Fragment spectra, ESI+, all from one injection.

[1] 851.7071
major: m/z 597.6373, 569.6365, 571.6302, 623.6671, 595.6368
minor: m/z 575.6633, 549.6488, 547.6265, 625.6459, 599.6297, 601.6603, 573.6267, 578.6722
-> Tentative composition C53H96NaO6+. This scan alone may not settle the call. Observed at 69.9 min.

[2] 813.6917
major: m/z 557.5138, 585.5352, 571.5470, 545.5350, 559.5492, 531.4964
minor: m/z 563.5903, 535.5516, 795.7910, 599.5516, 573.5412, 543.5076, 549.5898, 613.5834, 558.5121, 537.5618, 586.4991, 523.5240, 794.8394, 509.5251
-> Tentative composition C50H94NaO6+. This ion alone may not settle the call. Observed at 70.1 min.

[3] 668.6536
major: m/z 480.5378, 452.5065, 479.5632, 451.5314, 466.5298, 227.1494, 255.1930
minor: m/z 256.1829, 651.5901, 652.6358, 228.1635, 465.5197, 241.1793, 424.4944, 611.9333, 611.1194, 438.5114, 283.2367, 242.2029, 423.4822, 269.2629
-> Composition C42H86NO4+; not identified further. This scan alone may not settle the call. Observed at 70.3 min.

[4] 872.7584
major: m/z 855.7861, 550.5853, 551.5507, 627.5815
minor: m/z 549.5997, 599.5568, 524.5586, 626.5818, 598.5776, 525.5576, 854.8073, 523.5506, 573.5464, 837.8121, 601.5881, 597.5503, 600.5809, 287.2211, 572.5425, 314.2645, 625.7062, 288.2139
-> Tentative composition C55H100NO6+. What was isolated is the M+2 isotope of that ion. Observed at 69.6 min.

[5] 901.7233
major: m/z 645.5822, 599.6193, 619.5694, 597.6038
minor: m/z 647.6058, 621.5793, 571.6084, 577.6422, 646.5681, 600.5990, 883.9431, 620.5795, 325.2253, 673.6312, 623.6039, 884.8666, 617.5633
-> Tentative composition C57H98NaO6+. Observed at 69.9 min.
Fragment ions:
- m/z 617.5633 C42H74NaO+
- m/z 619.5694 C40H75O4+
- m/z 621.5793 C38H78NaO4+
- m/z 673.6312 C48H81O+

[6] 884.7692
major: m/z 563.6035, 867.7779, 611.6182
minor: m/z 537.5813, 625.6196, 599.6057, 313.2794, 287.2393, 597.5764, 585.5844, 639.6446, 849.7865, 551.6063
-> Composition C56H102NO6+; not identified further. This scan alone may not settle the call. Observed at 70.0 min.

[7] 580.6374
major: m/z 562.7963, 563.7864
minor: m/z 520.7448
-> Likely inorganic or metal-containing ion. This scan alone may not settle the call. Confidence 0.78. Observed at 70.3 min.

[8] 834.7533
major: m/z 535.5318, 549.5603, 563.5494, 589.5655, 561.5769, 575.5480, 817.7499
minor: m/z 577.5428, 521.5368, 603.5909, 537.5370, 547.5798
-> Tentative composition C52H100NO6+. Confidence 0.68. Observed at 70.0 min.
Fragment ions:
- m/z 547.5798 C38H75O+
- m/z 549.5603 C37H73O2+
- m/z 817.7499 C52H99NO5+•

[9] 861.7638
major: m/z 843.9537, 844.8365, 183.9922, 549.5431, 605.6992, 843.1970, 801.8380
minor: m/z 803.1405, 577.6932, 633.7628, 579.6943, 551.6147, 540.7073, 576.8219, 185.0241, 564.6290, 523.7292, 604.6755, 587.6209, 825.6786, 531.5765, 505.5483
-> Tentative composition C53H101N2O6+. This ion alone may not settle the call. Observed at 69.8 min.

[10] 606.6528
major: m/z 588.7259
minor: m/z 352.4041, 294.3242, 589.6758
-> Likely inorganic or metal-containing ion. Confidence 0.65. Observed at 70.1 min.

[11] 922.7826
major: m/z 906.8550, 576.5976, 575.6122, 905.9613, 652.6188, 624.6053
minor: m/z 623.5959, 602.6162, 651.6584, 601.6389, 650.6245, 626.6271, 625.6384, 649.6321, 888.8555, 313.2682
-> Tentative composition C59H104NO6+. Observed at 69.8 min.

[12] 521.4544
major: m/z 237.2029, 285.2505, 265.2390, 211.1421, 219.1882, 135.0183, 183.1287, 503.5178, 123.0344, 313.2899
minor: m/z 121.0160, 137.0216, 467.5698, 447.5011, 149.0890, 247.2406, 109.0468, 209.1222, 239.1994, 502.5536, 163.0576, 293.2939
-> Tentative composition C33H61O4+. This scan alone may not settle the call. Some main peaks are unassigned, so the spectrum may be mixed. Observed at 69.7 min.

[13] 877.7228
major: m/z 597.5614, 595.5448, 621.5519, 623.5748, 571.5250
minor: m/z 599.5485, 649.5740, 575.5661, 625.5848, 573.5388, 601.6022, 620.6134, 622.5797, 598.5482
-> C55H98NaO6+; most likely C55H98O6 as [M+Na]+. No structure assigned. Likely class: Glycerolipids. This scan alone may not settle the call. Confidence 0.90. Observed at 70.0 min.
Fragment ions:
- m/z 649.5740 C39H78NaO5+

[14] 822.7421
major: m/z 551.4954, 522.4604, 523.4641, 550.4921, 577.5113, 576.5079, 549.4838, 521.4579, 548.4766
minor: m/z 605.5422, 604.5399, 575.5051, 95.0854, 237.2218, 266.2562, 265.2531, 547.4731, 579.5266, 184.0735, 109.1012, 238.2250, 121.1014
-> Small ions: 121.1014 C9H13+, 109.1012 C8H13+, 95.0854 C7H11+. No formula scored well. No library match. Observed at 69.6 min.

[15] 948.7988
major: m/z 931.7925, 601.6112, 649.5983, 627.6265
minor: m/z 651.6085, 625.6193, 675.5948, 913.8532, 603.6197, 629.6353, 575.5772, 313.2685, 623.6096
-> Tentative composition C61H106NO6+. Observed at 70.0 min.

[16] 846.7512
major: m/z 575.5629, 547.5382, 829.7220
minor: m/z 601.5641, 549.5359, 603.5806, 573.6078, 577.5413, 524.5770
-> Tentative composition C53H100NO6+. This scan alone may not settle the call. Confidence 0.69. Observed at 69.7 min.
Fragment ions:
- m/z 524.5770 C35H74NO+

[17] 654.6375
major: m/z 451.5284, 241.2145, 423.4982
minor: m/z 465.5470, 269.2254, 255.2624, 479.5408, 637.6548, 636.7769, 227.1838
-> Tentative composition C41H84NO4+. This scan alone may not settle the call. Observed at 69.7 min.

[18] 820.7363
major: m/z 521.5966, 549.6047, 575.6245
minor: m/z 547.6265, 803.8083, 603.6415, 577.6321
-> Tentative composition C51H98NO6+. This scan alone may not settle the call. Observed at 69.6 min.

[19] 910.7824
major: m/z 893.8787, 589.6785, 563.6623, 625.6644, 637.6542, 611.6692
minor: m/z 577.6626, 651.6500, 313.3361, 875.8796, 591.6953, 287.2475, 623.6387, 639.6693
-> Tentative composition C58H104NO6+. Observed at 70.2 min.

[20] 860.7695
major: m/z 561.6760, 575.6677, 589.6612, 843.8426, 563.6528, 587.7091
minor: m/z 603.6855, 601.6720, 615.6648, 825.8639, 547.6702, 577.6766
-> Tentative composition C54H102NO6+. This scan alone may not settle the call. Observed at 70.2 min.

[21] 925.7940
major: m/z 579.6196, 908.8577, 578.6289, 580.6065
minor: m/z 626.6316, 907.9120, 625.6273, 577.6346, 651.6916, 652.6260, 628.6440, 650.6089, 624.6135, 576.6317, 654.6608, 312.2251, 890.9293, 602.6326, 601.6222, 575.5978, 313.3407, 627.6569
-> Tentative composition C58H105N2O6+. This ion alone may not settle the call. Observed at 70.2 min.

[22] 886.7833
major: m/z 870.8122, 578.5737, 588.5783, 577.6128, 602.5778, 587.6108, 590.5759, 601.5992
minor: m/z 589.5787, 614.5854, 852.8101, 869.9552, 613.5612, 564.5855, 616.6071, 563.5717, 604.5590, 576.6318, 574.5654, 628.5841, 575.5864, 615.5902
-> Tentative composition C56H104NO6+. Observed at 70.4 min.

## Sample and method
Source: Homo sapiens
Instrument: LTQ Orbitrap Velos
Sample metadata: method: lipidomics, positive mode; time: 24 hours; treatment: MERS-CoV delta35 mutant infection; material: Calu-3 2B4 cells
Data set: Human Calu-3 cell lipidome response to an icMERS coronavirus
